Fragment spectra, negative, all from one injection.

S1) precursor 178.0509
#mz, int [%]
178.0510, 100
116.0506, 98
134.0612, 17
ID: Ion C9H8NO3-, likely [M-H]- of C9H9NO3; structure open. (p = 0.97).
Candidates for C9H9NO3 [M-H]-, with the chance of each: phenylpyruvic acid oxime, O=C(O)C(Cc1ccccc1)=NO, p=0.33; Hippuric acid, O=C(O)CNC(=O)c1ccccc1, p=0.05; something else, p=0.62
Peak formulas, by exact mass: 116.0506 = C8H6N- (CH2O3 lost); 134.0612 = C8H8NO- (CO2 lost); 178.0510 = C9H8NO3- (precursor)

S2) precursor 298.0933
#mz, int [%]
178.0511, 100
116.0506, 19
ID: Composition C13H16NO7-; not identified further. (p = 0.93).
Candidates for C13H17NO7 [M-H]-, with the chance of each: N-(4-carboxyphenyl)hexopyranosylamine, O=C(O)c1ccc(NC2OC(CO)C(O)C(O)C2O)cc1, p=0.08; O=C(O)c1ccccc1NC1OC(CO)C(O)C(O)C1O, p=0.04; something else, p=0.88
Peak formulas, by exact mass: 116.0506 = C8H6N-; 178.0511 = C9H8NO3-

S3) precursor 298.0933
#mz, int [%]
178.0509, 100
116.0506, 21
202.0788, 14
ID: Composition C13H16NO7-; not identified further. (p = 0.93).
Candidates for C13H17NO7 [M-H]-, with the chance of each: N-(4-carboxyphenyl)hexopyranosylamine, O=C(O)c1ccc(NC2OC(CO)C(O)C(O)C2O)cc1, p=0.08; O=C(O)c1ccccc1NC1OC(CO)C(O)C(O)C1O, p=0.04; something else, p=0.88
Peak formulas, by exact mass: 116.0506 = C8H6N-; 178.0509 = C9H8NO3-

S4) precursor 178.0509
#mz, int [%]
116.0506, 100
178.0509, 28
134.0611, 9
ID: Ion C9H8NO3-, likely [M-H]- of C9H9NO3; structure open. (p = 0.97).
Candidates for C9H9NO3 [M-H]-, with the chance of each: phenylpyruvic acid oxime, O=C(O)C(Cc1ccccc1)=NO, p=0.33; Hippuric acid, O=C(O)CNC(=O)c1ccccc1, p=0.05; something else, p=0.62
Peak formulas, by exact mass: 116.0506 = C8H6N- (CH2O3 lost); 134.0611 = C8H8NO- (CO2 lost); 178.0509 = C9H8NO3- (precursor)

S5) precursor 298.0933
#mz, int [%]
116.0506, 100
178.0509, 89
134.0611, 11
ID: Composition C13H16NO7-; not identified further. (p = 0.93).
Candidates for C13H17NO7 [M-H]-, with the chance of each: N-(4-carboxyphenyl)hexopyranosylamine, O=C(O)c1ccc(NC2OC(CO)C(O)C(O)C2O)cc1, p=0.08; O=C(O)c1ccccc1NC1OC(CO)C(O)C(O)C1O, p=0.04; something else, p=0.88
Peak formulas, by exact mass: 116.0506 = C8H6N-; 134.0611 = C8H8NO-; 178.0509 = C9H8NO3-

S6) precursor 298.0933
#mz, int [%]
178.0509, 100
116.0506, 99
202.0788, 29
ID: Composition C13H16NO7-; not identified further. (p = 0.93).
Candidates for C13H17NO7 [M-H]-, with the chance of each: N-(4-carboxyphenyl)hexopyranosylamine, O=C(O)c1ccc(NC2OC(CO)C(O)C(O)C2O)cc1, p=0.08; O=C(O)c1ccccc1NC1OC(CO)C(O)C(O)C1O, p=0.04; something else, p=0.88
Peak formulas, by exact mass: 116.0506 = C8H6N-; 178.0509 = C9H8NO3-

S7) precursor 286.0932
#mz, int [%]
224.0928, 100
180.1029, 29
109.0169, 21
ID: Ion C12H16NO7-, likely [M-H]- of C12H17NO7; structure open. Class: Carboxylic acids and derivatives. (p = 0.97).
Peak formulas, by exact mass: 109.0169 = C5H3NO2-•; 180.1029 = C10H14NO2-; 224.0928 = C11H14NO4- (CH2O3 lost)

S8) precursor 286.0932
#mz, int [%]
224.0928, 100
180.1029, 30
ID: Ion C12H16NO7-, likely [M-H]- of C12H17NO7; structure open. Class: Carboxylic acids and derivatives. (p = 0.97).
Peak formulas, by exact mass: 180.1029 = C10H14NO2-; 224.0928 = C11H14NO4- (CH2O3 lost)
